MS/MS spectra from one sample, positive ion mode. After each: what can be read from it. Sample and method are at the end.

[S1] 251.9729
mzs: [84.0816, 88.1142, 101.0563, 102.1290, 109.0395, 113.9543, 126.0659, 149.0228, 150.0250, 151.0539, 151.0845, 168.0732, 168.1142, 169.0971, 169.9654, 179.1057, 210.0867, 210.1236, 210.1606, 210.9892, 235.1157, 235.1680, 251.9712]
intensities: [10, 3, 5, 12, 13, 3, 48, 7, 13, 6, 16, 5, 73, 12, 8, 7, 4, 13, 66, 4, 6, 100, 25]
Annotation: No confident formula. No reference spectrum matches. RT = 17.7 min

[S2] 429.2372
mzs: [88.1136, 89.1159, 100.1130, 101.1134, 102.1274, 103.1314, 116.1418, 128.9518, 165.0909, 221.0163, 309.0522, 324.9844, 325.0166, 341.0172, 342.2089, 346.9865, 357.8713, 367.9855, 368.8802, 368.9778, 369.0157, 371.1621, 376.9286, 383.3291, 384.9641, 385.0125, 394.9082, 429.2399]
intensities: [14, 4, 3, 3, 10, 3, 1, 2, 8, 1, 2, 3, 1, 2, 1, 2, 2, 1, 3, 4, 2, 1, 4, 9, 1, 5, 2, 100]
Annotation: Fragments with one fitting formula: 102.1274 C6H16N+, 100.1130 C6H14N+. No confident formula. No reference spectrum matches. RT = 15.8 min

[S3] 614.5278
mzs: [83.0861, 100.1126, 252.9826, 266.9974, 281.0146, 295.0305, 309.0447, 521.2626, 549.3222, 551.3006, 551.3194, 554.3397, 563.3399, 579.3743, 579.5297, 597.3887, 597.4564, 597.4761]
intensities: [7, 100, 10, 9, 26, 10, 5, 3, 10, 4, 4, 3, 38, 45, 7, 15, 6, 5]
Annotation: Fragments with one fitting formula: 100.1126 C6H14N+, 83.0861 C6H11+. No confident formula. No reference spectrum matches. RT = 16.9 min

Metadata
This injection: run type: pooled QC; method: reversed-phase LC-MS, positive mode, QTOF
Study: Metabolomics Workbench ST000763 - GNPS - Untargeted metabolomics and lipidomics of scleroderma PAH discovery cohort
Keywords: Metabolomics Workbench, ST000763, MS analysis
Repository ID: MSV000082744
